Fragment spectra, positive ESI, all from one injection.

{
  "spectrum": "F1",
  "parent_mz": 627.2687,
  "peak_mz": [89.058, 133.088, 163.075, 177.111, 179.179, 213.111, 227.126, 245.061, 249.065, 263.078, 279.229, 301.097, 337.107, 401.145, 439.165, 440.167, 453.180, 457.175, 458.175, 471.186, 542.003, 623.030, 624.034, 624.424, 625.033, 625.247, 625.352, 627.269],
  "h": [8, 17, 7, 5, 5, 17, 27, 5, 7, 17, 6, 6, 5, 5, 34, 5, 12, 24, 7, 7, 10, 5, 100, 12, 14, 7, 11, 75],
  "label": ["", "", "C10H11O2+", "", "C13H23+", "", "", "C17H9O2+", "C15H9N2O2+", "C10H15O8+", "", "C19H13N2O2+", "", "", "C27H23N2O4+", "", "C28H25N2O4+", "C27H25N2O5+", "", "C29H27O6+", "", "", "", "", "", "", "", "C36H39N2O8+ precursor"]
}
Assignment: Ion formula probably C36H39N2O8+. This ion alone may not settle the call. (p = 0.73). Observed at 338 s.

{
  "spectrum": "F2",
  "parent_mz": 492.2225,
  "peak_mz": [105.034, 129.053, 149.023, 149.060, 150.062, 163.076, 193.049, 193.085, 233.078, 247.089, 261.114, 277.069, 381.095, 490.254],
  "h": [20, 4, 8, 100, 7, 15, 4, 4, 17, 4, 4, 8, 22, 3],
  "label": ["C7H5O+", "", "C8H5O3+", "C9H9O2+", "", "C10H11O2+", "", "C11H13O3+", "", "", "", "C14H13O6+", "", ""]
}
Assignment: Ion C25H34NO9+, likely [M+NH4]+ of C25H30O9; structure open. Class: Benzene and substituted derivatives. This ion alone may not settle the call. (p = 0.86). Observed at 341 s.

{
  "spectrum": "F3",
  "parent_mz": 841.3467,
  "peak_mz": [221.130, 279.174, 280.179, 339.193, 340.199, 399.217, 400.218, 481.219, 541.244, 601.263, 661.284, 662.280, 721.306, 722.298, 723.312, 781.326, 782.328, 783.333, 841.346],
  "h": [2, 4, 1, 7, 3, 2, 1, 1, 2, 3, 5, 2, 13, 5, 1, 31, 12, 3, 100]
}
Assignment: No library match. Formula: undetermined. Precursor loses C2H4O2 to 781.326, C6H12O6 to 661.284. Observed at 342 s.

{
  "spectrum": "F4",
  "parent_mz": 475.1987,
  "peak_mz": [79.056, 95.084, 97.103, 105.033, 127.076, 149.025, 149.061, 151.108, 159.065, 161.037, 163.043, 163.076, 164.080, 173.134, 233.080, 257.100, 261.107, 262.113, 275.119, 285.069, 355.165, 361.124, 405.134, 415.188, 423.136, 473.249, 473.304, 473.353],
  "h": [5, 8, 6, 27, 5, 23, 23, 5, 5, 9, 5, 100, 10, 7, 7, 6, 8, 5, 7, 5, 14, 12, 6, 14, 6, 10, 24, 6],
  "label": ["C6H7+", "C7H11+", "C7H13+", "C7H5O+", "C7H11O2+", "C8H5O3+", "C9H9O2+", "", "C7H11O4+", "", "", "C10H11O2+", "", "C13H17+", "C13H13O4+", "", "", "", "", "", "", "", "C24H21O6+", "", "", "", "", ""]
}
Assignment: Ion C25H31O9+, likely [M+H]+ of C25H30O9; structure open. Class: Benzene and substituted derivatives. This ion alone may not settle the call. (p = 0.86). Observed at 343 s.

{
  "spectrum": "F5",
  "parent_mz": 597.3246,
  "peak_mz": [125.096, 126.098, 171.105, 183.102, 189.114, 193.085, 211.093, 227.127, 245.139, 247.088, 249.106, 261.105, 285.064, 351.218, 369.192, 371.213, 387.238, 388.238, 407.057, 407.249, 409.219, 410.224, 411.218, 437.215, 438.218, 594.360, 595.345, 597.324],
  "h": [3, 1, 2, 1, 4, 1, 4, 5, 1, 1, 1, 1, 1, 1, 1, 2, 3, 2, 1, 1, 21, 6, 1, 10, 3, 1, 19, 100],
  "label": ["", "", "", "C10H15O3+", "C9H17O4+", "", "C9H16NaO4+", "", "", "", "", "", "C12H13O8+", "", "", "", "", "", "", "", "", "", "", "C21H34NaO8+", "", "", "", "C29H50NaO11+ precursor"]
}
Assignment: Ion formula probably C29H50NaO11+. Observed at 343 s.

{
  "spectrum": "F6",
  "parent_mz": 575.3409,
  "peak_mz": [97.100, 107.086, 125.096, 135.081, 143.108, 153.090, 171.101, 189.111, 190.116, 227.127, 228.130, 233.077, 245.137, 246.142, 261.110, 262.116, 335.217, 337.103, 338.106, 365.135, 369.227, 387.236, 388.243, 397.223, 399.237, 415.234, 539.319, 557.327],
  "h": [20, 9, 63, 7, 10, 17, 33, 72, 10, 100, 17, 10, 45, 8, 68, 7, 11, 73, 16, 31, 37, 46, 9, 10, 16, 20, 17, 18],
  "label": ["C7H13+", "C8H11+", "C8H13O+", "C9H11O+", "C8H15O2+", "C9H13O2+", "C9H15O3+", "C9H17O4+", "", "C12H19O4+", "", "", "C12H21O5+", "", "C15H17O4+", "", "", "", "", "", "C20H33O6+", "C20H35O7+", "", "C21H33O7+", "C21H35O7+", "C21H35O8+", "C29H47O9+", "C29H49O10+"]
}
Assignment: Ion formula probably C29H51O11+. Observed at 344 s.

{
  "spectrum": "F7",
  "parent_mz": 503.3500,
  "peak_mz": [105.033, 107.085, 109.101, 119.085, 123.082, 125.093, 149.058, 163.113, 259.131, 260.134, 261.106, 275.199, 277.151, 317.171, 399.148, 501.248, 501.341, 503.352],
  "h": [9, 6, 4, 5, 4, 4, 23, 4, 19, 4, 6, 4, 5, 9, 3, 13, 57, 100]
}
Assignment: Ion formula probably C29H47N2O5+. This ion alone may not settle the call. Observed at 347 s.

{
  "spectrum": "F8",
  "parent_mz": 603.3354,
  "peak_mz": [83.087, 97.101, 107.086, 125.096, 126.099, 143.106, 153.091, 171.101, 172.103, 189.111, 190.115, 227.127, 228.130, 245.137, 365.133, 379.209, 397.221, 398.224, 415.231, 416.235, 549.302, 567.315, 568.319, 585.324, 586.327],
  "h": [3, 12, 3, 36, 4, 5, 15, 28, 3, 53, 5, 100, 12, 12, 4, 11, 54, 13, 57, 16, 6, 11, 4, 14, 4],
  "label": ["", "C7H13+", "", "C8H13O+", "", "C8H15O2+", "C9H13O2+", "C9H15O3+", "", "C9H17O4+", "", "C12H19O4+", "", "C12H21O5+", "", "C21H31O6+", "C21H33O7+", "", "C21H35O8+", "", "C30H45O9+", "C30H47O10+", "", "C30H49O11+", ""]
}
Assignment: Ion formula probably C30H51O12+. This ion alone may not settle the call. (p = 0.89). Observed at 349 s.

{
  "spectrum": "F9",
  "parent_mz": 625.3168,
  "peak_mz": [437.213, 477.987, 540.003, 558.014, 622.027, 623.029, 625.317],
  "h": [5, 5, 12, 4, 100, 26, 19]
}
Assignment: Ion formula probably C30H50NaO12+. A better scan would help confirm this. Much of the strong signal is not assigned to this ion. Observed at 349 s.

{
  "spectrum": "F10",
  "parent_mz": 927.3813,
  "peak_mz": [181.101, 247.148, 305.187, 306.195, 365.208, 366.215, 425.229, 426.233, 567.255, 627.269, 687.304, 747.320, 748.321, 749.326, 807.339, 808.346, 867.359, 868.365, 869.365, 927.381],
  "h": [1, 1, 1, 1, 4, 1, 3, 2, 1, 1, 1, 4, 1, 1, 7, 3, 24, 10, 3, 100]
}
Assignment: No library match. Formula: undetermined. Precursor loses C2H4O2 to 867.359, C6H12O6 to 747.320. Observed at 351 s.

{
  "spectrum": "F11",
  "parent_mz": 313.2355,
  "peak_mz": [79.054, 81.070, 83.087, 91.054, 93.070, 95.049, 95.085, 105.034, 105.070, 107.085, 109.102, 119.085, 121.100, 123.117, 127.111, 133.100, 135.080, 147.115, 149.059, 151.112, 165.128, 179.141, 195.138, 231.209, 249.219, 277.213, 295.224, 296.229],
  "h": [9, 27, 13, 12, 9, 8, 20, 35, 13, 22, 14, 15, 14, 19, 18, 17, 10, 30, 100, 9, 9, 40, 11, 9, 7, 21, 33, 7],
  "label": ["C6H7+", "C6H9+", "C6H11+", "C7H7+", "C7H9+", "C6H7O+", "C7H11+", "C7H5O+", "C8H9+", "C8H11+", "C8H13+", "C9H11+", "C9H13+", "C9H15+", "C8H15O+", "C10H13+", "C9H11O+", "C11H15+", "C9H9O2+", "C10H15O+", "C11H17O+", "C12H19O+", "C12H19O2+", "C17H27+", "", "", "", ""]
}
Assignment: The ion is C18H33O4+. A better scan would help confirm this. (p = 0.96). Observed at 354 s.

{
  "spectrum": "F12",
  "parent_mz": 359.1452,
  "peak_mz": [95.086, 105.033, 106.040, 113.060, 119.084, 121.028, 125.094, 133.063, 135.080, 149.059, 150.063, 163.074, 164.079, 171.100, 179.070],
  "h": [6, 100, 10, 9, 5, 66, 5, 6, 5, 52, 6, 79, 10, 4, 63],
  "label": ["C7H11+", "C7H5O+", "", "C6H9O2+", "C9H11+", "C7H5O2+", "", "", "C9H11O+", "C9H9O2+", "", "C10H11O2+", "", "", "C10H11O3+"]
}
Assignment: Ion C20H23O6+, likely [M+H]+ of C20H22O6; structure open. Class: Benzene and substituted derivatives. A better scan would help confirm this. (p = 0.79). Observed at 358 s.

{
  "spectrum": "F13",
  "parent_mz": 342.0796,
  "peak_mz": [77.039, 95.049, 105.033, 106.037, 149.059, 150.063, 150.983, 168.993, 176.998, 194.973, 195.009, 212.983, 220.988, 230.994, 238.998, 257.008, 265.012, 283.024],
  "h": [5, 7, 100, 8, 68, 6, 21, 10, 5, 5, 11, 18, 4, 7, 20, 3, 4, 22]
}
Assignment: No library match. Formula: undetermined. Observed at 362 s.

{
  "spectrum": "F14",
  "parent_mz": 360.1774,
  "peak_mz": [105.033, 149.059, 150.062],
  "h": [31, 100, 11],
  "label": ["C7H5O+", "C9H9O2+", ""]
}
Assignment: The ion is C20H26NO5+. A better scan would help confirm this. (p = 0.95). Observed at 363 s.

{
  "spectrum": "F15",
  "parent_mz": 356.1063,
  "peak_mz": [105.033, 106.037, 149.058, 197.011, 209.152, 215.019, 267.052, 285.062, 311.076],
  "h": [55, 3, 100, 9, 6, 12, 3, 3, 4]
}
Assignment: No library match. Ranked ion formulas (unconfirmed): C12H19N3NaO8+ (81% of fragment height). Observed at 364 s.

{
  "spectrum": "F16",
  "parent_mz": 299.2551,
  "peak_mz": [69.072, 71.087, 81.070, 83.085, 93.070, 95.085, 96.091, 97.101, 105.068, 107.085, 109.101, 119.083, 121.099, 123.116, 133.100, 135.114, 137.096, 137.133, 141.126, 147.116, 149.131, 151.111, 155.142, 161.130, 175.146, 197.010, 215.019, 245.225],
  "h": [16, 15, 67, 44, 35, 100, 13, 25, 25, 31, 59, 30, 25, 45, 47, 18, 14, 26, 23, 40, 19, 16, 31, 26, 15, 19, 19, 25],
  "label": ["", "C5H11+", "C6H9+", "C6H11+", "C7H9+", "C7H11+", "", "C7H13+", "C8H9+", "C8H11+", "C8H13+", "", "", "C9H15+", "C10H13+", "", "C9H13O+", "C10H17+", "C9H17O+", "C11H15+", "C11H17+", "C10H15O+", "C10H19O+", "", "", "", "", "C18H29+"]
}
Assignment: Ion C18H35O3+, likely [M+H]+ of C18H34O3; structure open. Class: Fatty Acyls. A better scan would help confirm this. (p = 0.73). Observed at 365 s.
Chance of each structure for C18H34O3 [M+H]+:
0.30 9-Oxooctadecanoic acid, CCCCCCCCCC(=O)CCCCCCCC(=O)O
0.04 10-Oxooctadecanoic acid, CCCCCCCCC(=O)CCCCCCCCC(=O)O
0.04 FA 18:1+1O, CCCCCCCCC1OC1CCCCCCCC(=O)O
0.62 not listed

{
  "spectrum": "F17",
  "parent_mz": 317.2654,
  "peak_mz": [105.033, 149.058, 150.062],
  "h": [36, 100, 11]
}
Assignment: The ion is C18H37O4+. A better scan would help confirm this. Observed at 366 s.

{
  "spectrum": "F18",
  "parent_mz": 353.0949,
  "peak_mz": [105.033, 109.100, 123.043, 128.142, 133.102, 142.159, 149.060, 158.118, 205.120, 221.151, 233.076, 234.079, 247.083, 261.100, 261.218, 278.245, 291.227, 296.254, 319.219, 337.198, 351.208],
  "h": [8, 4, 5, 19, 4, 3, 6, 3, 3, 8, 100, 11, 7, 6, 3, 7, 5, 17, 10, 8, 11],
  "label": ["", "", "", "", "C10H13+", "", "C9H9O2+", "", "", "", "C11H14NaO4+", "", "", "", "", "", "", "", "", "", ""]
}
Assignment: Ion formula probably C18H18NaO6+. (p = 0.69). Observed at 372 s.
Chance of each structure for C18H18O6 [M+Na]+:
0.22 O=C(OCCOCCOC(=O)c1ccccc1O)c1ccccc1 (in silico)
0.78 not listed

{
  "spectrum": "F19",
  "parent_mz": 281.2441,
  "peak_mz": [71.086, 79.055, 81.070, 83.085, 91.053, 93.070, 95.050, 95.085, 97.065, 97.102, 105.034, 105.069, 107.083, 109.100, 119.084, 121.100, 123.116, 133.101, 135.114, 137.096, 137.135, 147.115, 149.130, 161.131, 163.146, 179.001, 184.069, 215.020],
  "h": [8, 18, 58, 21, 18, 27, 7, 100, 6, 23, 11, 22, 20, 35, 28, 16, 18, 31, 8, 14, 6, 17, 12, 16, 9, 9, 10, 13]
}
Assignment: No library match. Formula: undetermined. By mass alone: 83.085 C6H11+, 79.055 C6H7+, 71.086 C5H11+. Observed at 372 s.

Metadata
Sample origin: Homo sapiens
Instrument: maXis
Preparation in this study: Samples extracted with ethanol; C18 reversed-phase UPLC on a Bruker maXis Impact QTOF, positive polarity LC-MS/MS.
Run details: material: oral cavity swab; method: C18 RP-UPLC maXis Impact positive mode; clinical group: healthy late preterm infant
